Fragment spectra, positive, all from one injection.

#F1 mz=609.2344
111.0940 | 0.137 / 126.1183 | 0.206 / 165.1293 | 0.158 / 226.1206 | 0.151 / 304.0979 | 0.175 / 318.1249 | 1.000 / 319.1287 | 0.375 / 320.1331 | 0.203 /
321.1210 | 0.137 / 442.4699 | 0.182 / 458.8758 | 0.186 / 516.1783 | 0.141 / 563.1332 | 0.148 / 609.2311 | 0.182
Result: Best ion formula, uncertain: C38H38N2NaS2+. This ion alone may not settle the call. Much of the strong signal is not assigned to this ion. Retention 231 s.

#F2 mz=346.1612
97.0866 | 0.277 / 149.1979 | 0.307 / 161.1079 | 0.470 C10H13N2+ / 172.0900 | 0.327 C7H14N3S+ / 181.0884 | 0.287 / 183.0805 | 0.277 C13H11O+ / 184.1142 | 0.510 C10H18NS+ / 208.1031 | 0.371 /
210.1036 | 1.000 / 211.1158 | 0.302 C12H19OS+ / 237.1489 | 0.356 / 252.1481 | 0.852 C16H18N3+ / 253.1609 | 0.881 / 346.1615 | 0.465 C18H24N3O2S+ precursor
Result: [M+H]+ of C18H23N3O2S, probably CCS(=O)(=O)Nc1cccc(C(=C2CCCCC2)c2c[nH]cn2)c1. (p = 0.83). Retention 233 s.
Possible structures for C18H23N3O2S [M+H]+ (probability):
  CCS(=O)(=O)Nc1cccc(C(=C2CCCCC2)c2c[nH]cn2)c1 0.83
  something else 0.17

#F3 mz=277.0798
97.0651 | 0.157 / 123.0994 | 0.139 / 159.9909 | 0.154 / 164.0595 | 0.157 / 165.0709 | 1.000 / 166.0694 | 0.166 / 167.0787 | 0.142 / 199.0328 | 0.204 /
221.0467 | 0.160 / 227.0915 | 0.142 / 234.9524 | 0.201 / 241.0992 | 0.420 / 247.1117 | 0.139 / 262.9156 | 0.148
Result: Best ion formula, uncertain: C19H14Cl+. Much of the strong signal is not assigned to this ion. Retention 263 s.

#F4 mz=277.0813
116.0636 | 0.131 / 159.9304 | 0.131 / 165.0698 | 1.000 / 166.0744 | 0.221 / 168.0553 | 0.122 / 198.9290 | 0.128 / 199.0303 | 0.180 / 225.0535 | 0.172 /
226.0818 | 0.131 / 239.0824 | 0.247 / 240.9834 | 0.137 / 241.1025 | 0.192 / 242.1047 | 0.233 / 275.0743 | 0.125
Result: Best ion formula, uncertain: C11H12F3N2O3+. Much of the strong signal is not assigned to this ion. Retention 264 s.

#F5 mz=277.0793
81.1040 | 0.064 / 83.0532 | 0.068 / 139.0565 | 0.067 / 152.9532 | 0.070 / 164.1845 | 0.065 / 165.0697 | 1.000 C13H9+ / 166.0719 | 0.110 / 198.9306 | 0.064 /
199.0320 | 0.073 C13H8Cl+ / 226.0742 | 0.203 / 239.0862 | 0.247 / 240.0894 | 0.083 / 241.1010 | 0.299 C19H13+ / 242.1068 | 0.301
Result: Best ion formula, uncertain: C19H14Cl+. A better scan would help confirm this. (p = 0.70). Retention 265 s.
Possible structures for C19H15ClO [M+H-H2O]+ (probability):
  (2-Chlorophenyl)diphenylmethanol, OC(c1ccccc1)(c1ccccc1)c1ccccc1Cl 0.30
  something else 0.70

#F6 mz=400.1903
113.1074 | 0.904 C6H13N2+ / 113.9951 | 0.318 / 141.1377 | 1.000 C8H17N2+ / 144.0957 | 0.350 / 196.0854 | 0.312 C12H10N3+ / 211.0394 | 0.331 / 213.0599 | 0.363 / 232.0187 | 0.331 /
239.7306 | 0.427 / 240.0762 | 0.318 / 243.0263 | 0.344 C14H11S2+ / 273.0613 | 0.535 / 296.9045 | 0.357 / 321.9708 | 0.344
Result: Tentatively thiethylperazine, CCSc1ccc2c(c1)N(CCCN1CCN(C)CC1)c1ccccc1S2 (C22H29N3S2, [M+H]+). Class: Benzothiazines. (p = 0.61). Retention 268 s.
Possible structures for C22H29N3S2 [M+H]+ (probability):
  thiethylperazine, CCSc1ccc2c(c1)N(CCCN1CCN(C)CC1)c1ccccc1S2 0.61
  something else 0.39

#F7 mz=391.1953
111.0877 | 0.095 / 149.0230 | 0.086 / 151.0905 | 0.085 / 165.0689 | 0.385 C13H9+ / 166.0514 | 0.088 / 166.0766 | 1.000 / 166.8988 | 0.082 / 167.0797 | 0.155 /
193.0856 | 0.135 / 201.0475 | 0.799 C13H10Cl+ / 202.0459 | 0.164 / 203.0408 | 0.497 / 204.0487 | 0.084 / 218.1150 | 0.081
Result: Tentatively Meclizine, Cc1cccc(CN2CCN(C(c3ccccc3)c3ccc(Cl)cc3)CC2)c1 (C25H27ClN2, [M+H]+). Class: Benzene and substituted derivatives. (p = 0.61). Retention 296 s.
Possible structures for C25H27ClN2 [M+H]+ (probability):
  Meclizine, Cc1cccc(CN2CCN(C(c3ccccc3)c3ccc(Cl)cc3)CC2)c1 0.61
  something else 0.39

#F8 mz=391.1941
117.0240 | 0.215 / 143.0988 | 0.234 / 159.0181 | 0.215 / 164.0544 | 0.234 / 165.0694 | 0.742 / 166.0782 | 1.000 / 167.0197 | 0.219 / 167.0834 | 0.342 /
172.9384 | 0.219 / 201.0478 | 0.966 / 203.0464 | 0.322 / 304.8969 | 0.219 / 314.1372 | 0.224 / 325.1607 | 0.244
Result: Tentatively Meclizine, Cc1cccc(CN2CCN(C(c3ccccc3)c3ccc(Cl)cc3)CC2)c1 (C25H27ClN2, [M+H]+). Much of the strong signal is not assigned to this ion. Retention 297 s.

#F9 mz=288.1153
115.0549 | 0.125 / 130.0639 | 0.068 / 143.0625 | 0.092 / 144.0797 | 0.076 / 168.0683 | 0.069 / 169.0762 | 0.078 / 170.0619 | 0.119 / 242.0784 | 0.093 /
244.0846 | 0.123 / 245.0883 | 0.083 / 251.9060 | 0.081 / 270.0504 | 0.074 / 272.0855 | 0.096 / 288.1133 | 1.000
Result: Tentatively Rutaecarpine, O=c1c2ccccc2nc2n1CCc1c-2[nH]c2ccccc12 (C18H13N3O, [M+H]+). Retention 309 s.

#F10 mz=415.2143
91.0516 | 0.055 / 99.0399 | 0.053 / 103.0692 | 0.055 / 104.0455 | 0.063 / 104.0597 | 0.053 / 105.0651 | 0.096 / 113.1128 | 0.061 / 117.0660 | 0.084 /
119.0849 | 1.000 C9H11+ / 120.0875 | 0.179 / 135.0814 | 0.107 C9H11O+ / 145.0506 | 0.056 C6H9O4+ / 175.9245 | 0.056 / 302.0123 | 0.052
Result: Best ion formula, uncertain: C24H31O6+. (p = 0.83). Retention 313 s.
Possible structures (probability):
  Dimethyldibenzylidene sorbitol, Cc1ccc(C2OC3COC(c4ccc(C)c(C)c4)OC3C(C(O)CO)O2)cc1C as [M+H]+ 0.14
  COCC(Cc1ccc(OC)c(OC)c1)C(COC)Cc1cc(OC)c2c(c1)OCO2 as [M+H-H2O]+ 0.13
  CCc1ccc(C2OC3COC(c4ccc(CC)cc4)OC3C(C(O)CO)O2)cc1 as [M+H]+ 0.08
  something else 0.65

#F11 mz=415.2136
78.0749 | 0.063 / 85.0035 | 0.061 / 91.0511 | 0.105 / 105.0691 | 0.070 C8H9+ / 107.0863 | 0.093 C8H11+ / 113.0027 | 0.062 / 115.0497 | 0.067 / 117.0704 | 0.122 C9H9+ /
119.0848 | 1.000 C9H11+ / 120.0888 | 0.273 / 121.0958 | 0.060 / 123.1236 | 0.069 / 133.0656 | 0.065 C9H9O+ / 167.0865 | 0.061 C13H11+
Result: Best ion formula, uncertain: C24H31O6+. (p = 0.84). Retention 316 s.

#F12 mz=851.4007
307.9697 | 0.047 / 319.9312 | 0.048 / 328.8280 | 0.042 / 331.2216 | 0.052 C19H32NaO3+ / 356.1888 | 0.043 / 389.8932 | 0.044 / 436.8237 | 0.054 / 437.1925 | 1.000 /
438.1955 | 0.332 / 439.1956 | 0.147 / 459.3194 | 0.044 / 567.1646 | 0.043 / 574.0583 | 0.047 / 808.0079 | 0.106
Result: Best ion formula, uncertain: C48H60NaO12+. A better scan would help confirm this. (p = 0.77). Retention 316 s.

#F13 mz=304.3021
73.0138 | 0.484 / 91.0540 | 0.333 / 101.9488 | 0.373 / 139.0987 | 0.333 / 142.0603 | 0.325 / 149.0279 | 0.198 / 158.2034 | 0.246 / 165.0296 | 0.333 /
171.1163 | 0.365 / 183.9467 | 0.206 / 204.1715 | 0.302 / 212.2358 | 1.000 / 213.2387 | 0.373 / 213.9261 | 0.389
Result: Best ion formula, uncertain: C21H38N+. Much of the strong signal is not assigned to this ion. Retention 328 s.

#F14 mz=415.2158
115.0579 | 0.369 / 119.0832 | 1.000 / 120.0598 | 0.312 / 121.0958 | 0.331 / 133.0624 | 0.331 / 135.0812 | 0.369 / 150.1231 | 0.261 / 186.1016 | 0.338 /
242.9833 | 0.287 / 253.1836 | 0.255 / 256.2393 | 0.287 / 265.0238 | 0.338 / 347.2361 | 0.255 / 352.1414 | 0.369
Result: Best ion formula, uncertain: C24H31O6+. A better scan would help confirm this. Much of the strong signal is not assigned to this ion. Retention 333 s.

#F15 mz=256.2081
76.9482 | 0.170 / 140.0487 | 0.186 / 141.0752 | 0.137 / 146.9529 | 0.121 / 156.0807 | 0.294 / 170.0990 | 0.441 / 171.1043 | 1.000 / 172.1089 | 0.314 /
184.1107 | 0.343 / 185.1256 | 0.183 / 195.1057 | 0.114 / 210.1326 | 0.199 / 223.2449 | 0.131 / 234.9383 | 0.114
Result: Best ion formula, uncertain: C18H26N+. A better scan would help confirm this. Retention 336 s.

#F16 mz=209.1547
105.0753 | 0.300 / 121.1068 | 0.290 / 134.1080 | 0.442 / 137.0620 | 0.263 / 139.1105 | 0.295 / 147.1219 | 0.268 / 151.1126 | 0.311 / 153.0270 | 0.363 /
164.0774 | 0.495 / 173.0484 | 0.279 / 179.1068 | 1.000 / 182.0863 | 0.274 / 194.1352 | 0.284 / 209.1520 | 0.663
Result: Best ion formula, uncertain: C13H21O2+. Much of the strong signal is not assigned to this ion. Retention 349 s.

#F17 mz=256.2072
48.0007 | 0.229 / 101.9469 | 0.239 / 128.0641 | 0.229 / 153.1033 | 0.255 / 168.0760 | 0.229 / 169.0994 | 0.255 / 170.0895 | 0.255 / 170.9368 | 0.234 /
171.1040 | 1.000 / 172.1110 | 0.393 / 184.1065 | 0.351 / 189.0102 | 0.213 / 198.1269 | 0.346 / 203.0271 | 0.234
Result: Best ion formula, uncertain: C18H26N+. A better scan would help confirm this. Much of the strong signal is not assigned to this ion. Retention 350 s.

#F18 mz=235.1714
91.1045 | 0.102 / 107.0491 | 0.184 C7H7O+ / 113.9825 | 0.111 / 119.0844 | 0.173 C9H11+ / 123.0427 | 0.232 C7H7O2+ / 124.0486 | 0.103 / 133.0994 | 0.155 C10H13+ / 137.0921 | 0.102 /
137.1154 | 0.102 / 161.9886 | 0.107 / 163.0757 | 0.281 C10H11O2+ / 178.9204 | 0.103 / 179.1064 | 1.000 C11H15O2+ / 235.1699 | 0.410 C15H23O2+ precursor
Result: Best ion formula, uncertain: C15H23O2+. (p = 0.84). Retention 352 s.

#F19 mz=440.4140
98.0145 | 0.153 / 109.1017 | 0.142 C8H13+ / 123.1148 | 0.227 C9H15+ / 238.9671 | 0.142 / 283.2624 | 0.791 C18H35O2+ / 284.2598 | 0.391 C17H34NO2+ / 300.3164 | 0.145 / 327.1413 | 0.133 /
334.8466 | 0.130 / 340.3203 | 1.000 C21H42NO2+ / 341.3213 | 0.340 / 351.1564 | 0.136 / 357.1612 | 0.136 / 361.0830 | 0.187
Result: Likely formula C27H53NO3 ([M+H]+, ion C27H54NO3+). Class: Fatty Acyls. A better scan would help confirm this. (p = 0.90). Retention 358 s.
Possible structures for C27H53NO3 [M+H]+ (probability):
  CCCCCCCCCCCCCCCC(=O)OCCN1C(C)(C)CC(O)CC1(C)C (in silico) 0.19
  something else 0.81

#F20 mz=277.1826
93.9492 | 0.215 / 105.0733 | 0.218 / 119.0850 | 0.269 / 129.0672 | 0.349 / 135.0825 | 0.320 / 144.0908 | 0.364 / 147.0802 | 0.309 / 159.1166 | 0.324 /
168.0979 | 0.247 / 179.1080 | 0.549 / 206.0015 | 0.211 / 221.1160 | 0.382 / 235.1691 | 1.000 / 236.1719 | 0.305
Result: Best ion formula, uncertain: C17H25O3+. Much of the strong signal is not assigned to this ion. Retention 360 s.

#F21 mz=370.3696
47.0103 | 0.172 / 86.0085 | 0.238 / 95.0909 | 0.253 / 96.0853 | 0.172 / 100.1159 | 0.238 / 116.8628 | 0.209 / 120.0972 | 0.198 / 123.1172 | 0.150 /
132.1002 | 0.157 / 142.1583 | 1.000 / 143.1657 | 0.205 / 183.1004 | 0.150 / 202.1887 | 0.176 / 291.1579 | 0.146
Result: Best ion formula, uncertain: C23H48NO2+. A better scan would help confirm this. Much of the strong signal is not assigned to this ion. Retention 361 s.

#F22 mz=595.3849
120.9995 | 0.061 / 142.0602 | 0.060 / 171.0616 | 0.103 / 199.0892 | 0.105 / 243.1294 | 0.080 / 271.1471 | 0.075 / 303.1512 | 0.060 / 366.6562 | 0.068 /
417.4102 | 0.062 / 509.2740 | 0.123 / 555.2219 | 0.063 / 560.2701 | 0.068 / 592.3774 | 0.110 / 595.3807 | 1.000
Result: Best ion formula, uncertain: C33H55O9+. A better scan would help confirm this. Retention 371 s.

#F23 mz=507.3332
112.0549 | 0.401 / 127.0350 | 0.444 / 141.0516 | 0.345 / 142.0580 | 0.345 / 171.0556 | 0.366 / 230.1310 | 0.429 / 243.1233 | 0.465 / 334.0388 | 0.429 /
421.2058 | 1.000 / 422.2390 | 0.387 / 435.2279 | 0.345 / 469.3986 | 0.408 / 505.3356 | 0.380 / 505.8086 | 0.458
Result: Best ion formula, uncertain: C29H47O7+. A better scan would help confirm this. Retention 375 s.

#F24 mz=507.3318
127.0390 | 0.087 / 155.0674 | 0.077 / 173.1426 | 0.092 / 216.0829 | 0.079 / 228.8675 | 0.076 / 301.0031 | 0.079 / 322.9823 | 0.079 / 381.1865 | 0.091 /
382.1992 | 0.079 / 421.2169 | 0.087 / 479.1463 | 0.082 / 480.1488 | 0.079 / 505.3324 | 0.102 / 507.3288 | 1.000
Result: Best ion formula, uncertain: C29H47O7+. A better scan would help confirm this. Retention 376 s.

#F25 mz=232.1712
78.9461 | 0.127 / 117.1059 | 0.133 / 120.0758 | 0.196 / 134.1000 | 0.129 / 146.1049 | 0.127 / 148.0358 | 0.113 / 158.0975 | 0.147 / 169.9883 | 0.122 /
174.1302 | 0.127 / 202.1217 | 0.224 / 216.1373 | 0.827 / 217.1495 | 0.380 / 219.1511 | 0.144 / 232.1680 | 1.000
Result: Best ion formula, uncertain: C15H22NO+. A better scan would help confirm this. Much of the strong signal is not assigned to this ion. Retention 382 s.

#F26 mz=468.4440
102.0922 | 0.182 C5H12NO+ / 103.0924 | 0.033 / 123.1154 | 0.040 C9H15+ / 310.3127 | 0.034 / 311.2924 | 1.000 C20H39O2+ / 312.2952 | 0.264 / 328.3188 | 0.166 C20H42NO2+ / 329.3276 | 0.052 /
368.3509 | 0.693 C23H46NO2+ / 369.3577 | 0.214 / 370.3607 | 0.036 / 394.3695 | 0.035 / 412.3749 | 0.042 C25H50NO3+ / 468.4373 | 0.133
Result: Tentatively CCCCCCCCCCCCCCCCCC(=O)OCCN1C(C)(C)CC(O)CC1(C)C or a related isomer (C29H57NO3, [M+H]+). Class: Fatty Acyls. (p = 0.61). Retention 383 s.
Possible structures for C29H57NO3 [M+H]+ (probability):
  CCCCCCCCCCCCCCCCCC(=O)OCCN1C(C)(C)CC(O)CC1(C)C 0.61
  something else 0.39

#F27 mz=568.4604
102.0912 | 0.182 C5H12NO+ / 103.0933 | 0.056 / 123.1157 | 0.120 C9H15+ / 124.1205 | 0.055 / 128.1075 | 0.041 C7H14NO+ / 311.2931 | 0.604 C20H39O2+ / 312.2968 | 0.144 / 328.3235 | 0.047 C20H42NO2+ /
368.3499 | 1.000 C23H46NO2+ / 369.3528 | 0.158 / 394.3694 | 0.077 C25H48NO2+ / 395.3658 | 0.046 / 565.3698 | 0.043 / 568.4557 | 0.095 C33H62NO6+ precursor
Result: Likely formula C33H61NO6 ([M+H]+, ion C33H62NO6+). (p = 0.85). Retention 390 s.
Possible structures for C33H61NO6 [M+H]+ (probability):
  CCCCCCCCCCCCCCCCCC(=O)OCCN1C(C)(C)CC(OC(=O)CCC(=O)O)CC1(C)C (in silico) 0.22
  something else 0.78

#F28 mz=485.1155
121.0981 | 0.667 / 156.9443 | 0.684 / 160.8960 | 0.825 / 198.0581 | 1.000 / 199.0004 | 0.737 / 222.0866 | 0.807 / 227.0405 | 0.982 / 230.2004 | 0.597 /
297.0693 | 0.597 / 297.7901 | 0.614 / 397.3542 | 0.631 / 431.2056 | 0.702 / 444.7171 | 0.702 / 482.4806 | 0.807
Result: Best ion formula, uncertain: C23H21F3N2NaO3S+. This ion alone may not settle the call. Much of the strong signal is not assigned to this ion. Retention 403 s.

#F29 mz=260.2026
174.0913 | 0.125 C11H12NO+ / 204.1335 | 0.127 / 217.1580 | 0.155 C15H21O+ / 221.1326 | 0.107 / 228.1356 | 0.225 / 229.1474 | 0.188 / 230.1508 | 0.262 C15H20NO+ / 231.0286 | 0.096 /
235.1158 | 0.157 / 235.7750 | 0.111 / 243.9743 | 0.107 / 244.1694 | 0.930 C16H22NO+ / 245.1758 | 0.818 / 260.2008 | 1.000 C17H26NO+ precursor
Result: Likely formula C17H25NO ([M+H]+, ion C17H26NO+). (p = 0.78). Retention 406 s.

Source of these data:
Acquired on: maXis
Study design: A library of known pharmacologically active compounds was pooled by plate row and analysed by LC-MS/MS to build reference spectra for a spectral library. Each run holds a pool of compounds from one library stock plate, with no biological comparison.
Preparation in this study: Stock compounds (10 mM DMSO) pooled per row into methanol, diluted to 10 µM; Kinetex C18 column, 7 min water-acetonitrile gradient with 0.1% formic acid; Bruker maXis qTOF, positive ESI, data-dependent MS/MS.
Dose: 10 µM
Extract: methanol
Run type: standard
Title: NIH Pharmacologically Active Library
Repository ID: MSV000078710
